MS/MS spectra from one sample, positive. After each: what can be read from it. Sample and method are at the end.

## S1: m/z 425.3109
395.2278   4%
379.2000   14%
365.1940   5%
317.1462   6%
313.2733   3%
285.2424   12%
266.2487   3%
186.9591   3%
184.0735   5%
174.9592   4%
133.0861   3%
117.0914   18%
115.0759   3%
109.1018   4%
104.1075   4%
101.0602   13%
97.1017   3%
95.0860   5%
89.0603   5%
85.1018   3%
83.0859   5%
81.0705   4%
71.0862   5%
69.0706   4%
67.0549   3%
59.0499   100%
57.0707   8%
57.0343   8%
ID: [M+H]+ of C21H44O8; probably PPG (7), CC(O)COC(C)COC(C)COC(C)COC(C)COC(C)COC(C)CO or a near isomer. Class: Organooxygen compounds. Estimated probability 0.82. Observed at 1707 s.
Assigned peaks: 57.0343 = C3H5O+; 57.0707 = C4H9+; 59.0499 = C3H7O+; 69.0706 = C5H9+; 71.0862 = C5H11+; 81.0705 = C6H9+; 83.0859 = C6H11+; 89.0603 = C4H9O2+; 95.0860 = C7H11+; 101.0602 = C5H9O2+; 117.0914 = C6H13O2+
Possible structures for C21H44O8 [M+H]+ (probability): PPG (7), CC(O)COC(C)COC(C)COC(C)COC(C)COC(C)COC(C)CO: 0.22; not listed: 0.78

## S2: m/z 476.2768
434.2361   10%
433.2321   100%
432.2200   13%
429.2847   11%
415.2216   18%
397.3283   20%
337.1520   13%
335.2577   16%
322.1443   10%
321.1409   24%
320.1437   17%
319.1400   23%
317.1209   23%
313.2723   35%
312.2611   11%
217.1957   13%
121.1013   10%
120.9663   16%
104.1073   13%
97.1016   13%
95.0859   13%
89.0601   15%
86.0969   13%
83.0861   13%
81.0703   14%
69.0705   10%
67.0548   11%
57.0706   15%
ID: Precursor loses C2H8NO4P to 335.2577. Small ions: 121.1013 C9H13+, 104.1073 C5H14NO+, 97.1016 C7H13+, 95.0859 C7H11+, 89.0601 C4H9O2+, 86.0969 C5H12N+, 83.0861 C6H11+, 81.0703 C6H9+, 69.0705 C5H9+, 67.0548 C5H7+, 57.0706 C4H9+. No confident formula. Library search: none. Observed at 1708 s.

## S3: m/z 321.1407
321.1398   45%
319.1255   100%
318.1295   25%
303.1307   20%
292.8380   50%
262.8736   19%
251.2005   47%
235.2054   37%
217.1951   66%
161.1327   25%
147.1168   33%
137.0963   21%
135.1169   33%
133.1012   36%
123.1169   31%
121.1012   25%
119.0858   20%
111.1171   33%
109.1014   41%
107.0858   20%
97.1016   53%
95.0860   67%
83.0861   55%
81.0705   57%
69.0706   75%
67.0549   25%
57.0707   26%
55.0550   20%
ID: Precursor loses H2O to 303.1307. Candidate ion formulas, none certain: C20H18FN2O+ 0.73; C17H19F2N2O2+ 0.08. If right, neutral C20H17FN2O, [M+H]+. If C20H18FN2O+: fragment formulas: 303.1307 C20H16FN2+, 137.0963 C9H13O+, 133.1012 C10H13+, 121.1012 C9H13+, 119.0858 C9H11+, 109.1014 C8H13+, 107.0858 C8H11+, 95.0860 C7H11+, 83.0861 C6H11+, 81.0705 C6H9+, 69.0706 C5H9+, 67.0549 C5H7+, 57.0707 C4H9+, 55.0550 C4H7+. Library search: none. Observed at 1709 s.

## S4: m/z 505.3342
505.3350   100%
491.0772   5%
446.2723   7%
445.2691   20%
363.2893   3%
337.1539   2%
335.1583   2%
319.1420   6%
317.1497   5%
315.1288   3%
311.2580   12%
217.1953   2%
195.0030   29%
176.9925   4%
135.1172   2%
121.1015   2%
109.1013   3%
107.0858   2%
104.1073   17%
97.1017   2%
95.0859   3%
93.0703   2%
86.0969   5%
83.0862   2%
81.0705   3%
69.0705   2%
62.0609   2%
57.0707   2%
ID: Small ions: 135.1172 C10H15+, 121.1015 C9H13+, 109.1013 C8H13+, 107.0858 C8H11+, 104.1073 C5H14NO+, 97.1017 C7H13+, 95.0859 C7H11+, 93.0703 C7H9+, 86.0969 C5H12N+, 83.0862 C6H11+, 81.0705 C6H9+, 69.0705 C5H9+, 62.0609 C2H8NO+, 57.0707 C4H9+. No confident formula. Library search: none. Observed at 1709 s.

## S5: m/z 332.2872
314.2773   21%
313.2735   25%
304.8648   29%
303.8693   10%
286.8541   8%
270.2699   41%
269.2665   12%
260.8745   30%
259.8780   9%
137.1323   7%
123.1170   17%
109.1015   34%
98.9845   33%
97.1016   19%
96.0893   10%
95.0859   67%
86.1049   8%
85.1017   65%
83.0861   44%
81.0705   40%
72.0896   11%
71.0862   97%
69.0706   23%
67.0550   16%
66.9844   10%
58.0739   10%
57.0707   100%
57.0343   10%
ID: Precursor loses H2O to 314.2773. Small ions: 123.1170 C9H15+, 109.1015 C8H13+, 97.1016 C7H13+, 95.0859 C7H11+, 85.1017 C6H13+, 83.0861 C6H11+, 81.0705 C6H9+, 71.0862 C5H11+, 69.0706 C5H9+, 67.0550 C5H7+, 57.0707 C4H9+, 57.0343 C3H5O+. No confident formula. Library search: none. Observed at 1710 s.

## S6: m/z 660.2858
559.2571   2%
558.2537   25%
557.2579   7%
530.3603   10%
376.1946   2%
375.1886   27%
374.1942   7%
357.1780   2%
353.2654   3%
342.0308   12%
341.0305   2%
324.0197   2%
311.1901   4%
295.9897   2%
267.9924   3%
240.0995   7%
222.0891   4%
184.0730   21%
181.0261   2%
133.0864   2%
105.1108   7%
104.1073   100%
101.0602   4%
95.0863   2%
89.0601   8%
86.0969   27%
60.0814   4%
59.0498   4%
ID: Candidate ion formulas, none certain: C30H46NO15+ 0.66. If C30H46NO15+: assigned ions: 375.1886 C14H31O11+, 342.0308 C9H12NO13+, 89.0601 C4H9O2+. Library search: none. Observed at 1710 s.

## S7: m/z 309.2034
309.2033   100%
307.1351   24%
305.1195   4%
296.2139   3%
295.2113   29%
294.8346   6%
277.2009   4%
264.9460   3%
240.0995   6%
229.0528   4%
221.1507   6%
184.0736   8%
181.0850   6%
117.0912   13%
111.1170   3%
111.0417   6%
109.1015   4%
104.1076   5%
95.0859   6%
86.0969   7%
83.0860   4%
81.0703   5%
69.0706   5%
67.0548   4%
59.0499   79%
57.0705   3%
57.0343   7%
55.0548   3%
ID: Ion C16H30NaO4+, likely [M+Na]+ of C16H30O4; structure open. Estimated probability 0.81. Observed at 1710 s.
Assigned peaks: 55.0548 = C4H7+; 57.0343 = C3H5O+; 59.0499 = C3H7O+; 67.0548 = C5H7+; 69.0706 = C5H9+; 81.0703 = C6H9+; 83.0860 = C6H11+; 95.0859 = C7H11+; 109.1015 = C8H13+; 111.0417 = C4H8NaO2+; 117.0912 = C6H13O2+; 309.2033 = C16H30NaO4+ precursor
Possible structures for C16H30O4 [M+Na]+ (probability): 3-butanoyloxydodecanoic acid, CCCCCCCCCC(CC(=O)O)OC(=O)CCC: 0.11; not listed: 0.89

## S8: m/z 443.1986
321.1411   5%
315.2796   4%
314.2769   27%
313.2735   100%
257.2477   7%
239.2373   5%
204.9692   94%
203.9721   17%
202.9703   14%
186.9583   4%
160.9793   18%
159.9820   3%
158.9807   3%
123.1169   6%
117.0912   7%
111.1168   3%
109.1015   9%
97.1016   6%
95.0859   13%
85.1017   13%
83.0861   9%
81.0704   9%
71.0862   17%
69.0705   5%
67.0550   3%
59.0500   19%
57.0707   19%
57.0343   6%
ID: Small ions: 123.1169 C9H15+, 117.0912 C6H13O2+, 109.1015 C8H13+, 97.1016 C7H13+, 95.0859 C7H11+, 85.1017 C6H13+, 83.0861 C6H11+, 81.0704 C6H9+, 71.0862 C5H11+, 69.0705 C5H9+, 59.0500 C3H7O+, 57.0707 C4H9+, 57.0343 C3H5O+. No confident formula. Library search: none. Observed at 1711 s.

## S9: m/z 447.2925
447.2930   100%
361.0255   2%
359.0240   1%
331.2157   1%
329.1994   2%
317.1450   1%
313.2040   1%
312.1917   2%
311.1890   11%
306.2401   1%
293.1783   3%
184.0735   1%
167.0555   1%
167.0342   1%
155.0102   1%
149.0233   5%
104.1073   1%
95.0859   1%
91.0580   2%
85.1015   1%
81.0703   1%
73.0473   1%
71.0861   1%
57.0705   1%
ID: Ion formula C21H44NaO8+; adduct and structure open. Another ion of the same compound would help confirm this. Observed at 1711 s.

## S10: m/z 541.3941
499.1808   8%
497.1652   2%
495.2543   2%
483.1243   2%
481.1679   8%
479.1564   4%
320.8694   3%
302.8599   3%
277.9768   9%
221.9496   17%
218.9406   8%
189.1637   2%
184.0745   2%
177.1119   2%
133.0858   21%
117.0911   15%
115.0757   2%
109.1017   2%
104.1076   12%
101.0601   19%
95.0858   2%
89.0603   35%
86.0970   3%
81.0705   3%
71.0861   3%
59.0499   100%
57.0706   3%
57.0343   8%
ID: [M+H]+ of C27H56O10; probably PPG (9), CC(O)COC(C)COC(C)COC(C)COC(C)COC(C)COC(C)COC(C)COC(C)CO or a near isomer. Class: Organooxygen compounds. Estimated probability 0.76. Observed at 1711 s.
Assigned peaks: 57.0343 = C3H5O+; 59.0499 = C3H7O+; 89.0603 = C4H9O2+; 101.0601 = C5H9O2+; 117.0911 = C6H13O2+; 133.0858 = C6H13O3+
Possible structures for C27H56O10 [M+H]+ (probability): PPG (9), CC(O)COC(C)COC(C)COC(C)COC(C)COC(C)COC(C)COC(C)COC(C)CO: 0.49; not listed: 0.51

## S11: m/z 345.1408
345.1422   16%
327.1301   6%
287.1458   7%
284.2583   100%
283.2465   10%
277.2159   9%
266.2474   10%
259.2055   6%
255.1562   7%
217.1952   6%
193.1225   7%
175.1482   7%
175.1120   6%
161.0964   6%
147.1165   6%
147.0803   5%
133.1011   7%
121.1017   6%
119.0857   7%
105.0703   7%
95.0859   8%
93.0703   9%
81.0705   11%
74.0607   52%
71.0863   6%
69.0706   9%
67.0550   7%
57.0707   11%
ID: Small ions: 133.1011 C10H13+, 121.1017 C9H13+, 119.0857 C9H11+, 105.0703 C8H9+, 95.0859 C7H11+, 93.0703 C7H9+, 81.0705 C6H9+, 74.0607 C3H8NO+, 71.0863 C5H11+, 69.0706 C5H9+, 67.0550 C5H7+. No confident formula. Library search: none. Observed at 1712 s.

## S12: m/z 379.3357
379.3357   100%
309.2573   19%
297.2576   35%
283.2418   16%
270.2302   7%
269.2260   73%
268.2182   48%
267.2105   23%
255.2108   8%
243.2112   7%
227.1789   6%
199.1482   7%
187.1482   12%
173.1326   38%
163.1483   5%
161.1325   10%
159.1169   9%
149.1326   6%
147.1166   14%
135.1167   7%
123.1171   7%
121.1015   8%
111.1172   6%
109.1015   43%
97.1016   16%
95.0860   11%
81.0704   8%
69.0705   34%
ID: Best ion formula, uncertain: C28H43+. Estimated probability 0.84. Observed at 1712 s.
Assigned peaks: 69.0705 = C5H9+; 81.0704 = C6H9+; 95.0860 = C7H11+; 97.1016 = C7H13+; 109.1015 = C8H13+; 111.1172 = C8H15+; 121.1015 = C9H13+; 123.1171 = C9H15+; 135.1167 = C10H15+; 147.1166 = C11H15+; 149.1326 = C11H17+; 159.1169 = C12H15+; 161.1325 = C12H17+; 163.1483 = C12H19+; 173.1326 = C13H17+; 187.1482 = C14H19+; 199.1482 = C15H19+; 243.2112 = C18H27+; 255.2108 = C19H27+; 267.2105 = C20H27+; 268.2182 = C20H28+•; 269.2260 = C20H29+; 283.2418 = C21H31+; 297.2576 = C22H33+; 309.2573 = C23H33+; 379.3357 = C28H43+ precursor

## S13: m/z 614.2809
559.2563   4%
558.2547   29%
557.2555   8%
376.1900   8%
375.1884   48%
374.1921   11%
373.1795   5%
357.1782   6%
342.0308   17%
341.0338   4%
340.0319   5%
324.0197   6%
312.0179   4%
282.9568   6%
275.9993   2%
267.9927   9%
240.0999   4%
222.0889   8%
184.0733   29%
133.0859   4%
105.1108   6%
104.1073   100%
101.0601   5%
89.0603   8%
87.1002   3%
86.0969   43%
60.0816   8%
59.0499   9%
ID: Small ions: 104.1073 C5H14NO+, 101.0601 C5H9O2+, 89.0603 C4H9O2+, 86.0969 C5H12N+, 60.0816 C3H10N+, 59.0499 C3H7O+. No confident formula. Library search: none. Observed at 1713 s.

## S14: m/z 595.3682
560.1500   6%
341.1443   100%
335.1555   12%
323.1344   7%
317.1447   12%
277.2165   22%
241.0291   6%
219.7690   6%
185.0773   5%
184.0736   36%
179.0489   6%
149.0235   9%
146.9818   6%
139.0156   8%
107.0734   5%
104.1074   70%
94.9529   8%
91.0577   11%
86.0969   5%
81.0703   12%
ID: Small ions: 104.1074 C5H14NO+, 86.0969 C5H12N+, 81.0703 C6H9+. No confident formula. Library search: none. Observed at 1713 s.

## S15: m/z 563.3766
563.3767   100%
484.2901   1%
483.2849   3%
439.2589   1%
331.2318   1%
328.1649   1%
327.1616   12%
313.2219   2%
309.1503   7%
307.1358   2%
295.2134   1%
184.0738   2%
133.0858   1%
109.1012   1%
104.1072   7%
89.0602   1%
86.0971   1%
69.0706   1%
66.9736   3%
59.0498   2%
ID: Ion formula C27H56NaO10+; adduct and structure open. Another ion of the same compound would help confirm this. Observed at 1713 s.

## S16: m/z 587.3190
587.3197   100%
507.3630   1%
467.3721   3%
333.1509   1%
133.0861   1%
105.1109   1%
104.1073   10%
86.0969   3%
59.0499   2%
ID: Small ions: 133.0861 C6H13O3+, 104.1073 C5H14NO+, 86.0969 C5H12N+, 59.0499 C3H7O+. No confident formula. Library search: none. Observed at 1714 s.

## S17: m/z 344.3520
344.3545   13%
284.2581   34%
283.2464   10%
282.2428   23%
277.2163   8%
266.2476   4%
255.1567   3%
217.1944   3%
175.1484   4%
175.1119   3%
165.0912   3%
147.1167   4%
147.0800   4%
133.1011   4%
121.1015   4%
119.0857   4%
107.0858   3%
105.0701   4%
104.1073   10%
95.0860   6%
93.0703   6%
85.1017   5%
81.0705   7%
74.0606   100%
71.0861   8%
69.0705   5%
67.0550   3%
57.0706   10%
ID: Best ion formula, uncertain: C21H46NO2+. Estimated probability 0.51. Observed at 1714 s.
Assigned peaks: 57.0706 = C4H9+; 69.0705 = C5H9+; 71.0861 = C5H11+; 74.0606 = C3H8NO+; 81.0705 = C6H9+; 85.1017 = C6H13+; 93.0703 = C7H9+; 95.0860 = C7H11+; 104.1073 = C5H14NO+; 344.3545 = C21H46NO2+ precursor

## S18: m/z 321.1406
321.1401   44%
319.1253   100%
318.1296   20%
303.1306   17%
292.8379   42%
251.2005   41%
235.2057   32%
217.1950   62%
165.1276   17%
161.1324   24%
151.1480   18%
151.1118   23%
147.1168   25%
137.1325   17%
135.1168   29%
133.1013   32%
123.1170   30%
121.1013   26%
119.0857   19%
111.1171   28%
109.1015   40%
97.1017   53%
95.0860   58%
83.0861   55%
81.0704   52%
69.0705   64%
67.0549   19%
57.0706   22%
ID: Precursor loses H2O to 303.1306. Small ions: 165.1276 C11H17O+, 137.1325 C10H17+, 135.1168 C10H15+, 133.1013 C10H13+, 123.1170 C9H15+, 121.1013 C9H13+, 119.0857 C9H11+, 111.1171 C8H15+, 109.1015 C8H13+, 97.1017 C7H13+, 95.0860 C7H11+, 83.0861 C6H11+, 81.0704 C6H9+, 69.0705 C5H9+, 67.0549 C5H7+, 57.0706 C4H9+. No confident formula. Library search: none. Observed at 1715 s.

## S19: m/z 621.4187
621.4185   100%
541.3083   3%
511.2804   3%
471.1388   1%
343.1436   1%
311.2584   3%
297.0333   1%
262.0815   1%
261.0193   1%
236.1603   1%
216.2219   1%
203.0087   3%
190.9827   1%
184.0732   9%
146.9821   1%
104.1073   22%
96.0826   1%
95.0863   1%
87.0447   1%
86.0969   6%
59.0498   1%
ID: Small ions: 104.1073 C5H14NO+, 86.0969 C5H12N+, 59.0498 C3H7O+. No confident formula. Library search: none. Observed at 1715 s.

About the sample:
Species: Bathymodiolus azoricus
Instrument: Q Exactive
Preparation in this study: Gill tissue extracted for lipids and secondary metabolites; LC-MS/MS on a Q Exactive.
Material: gill tissue
Dataset: Bathymodiolus comp
Tags: metabolomics
Repository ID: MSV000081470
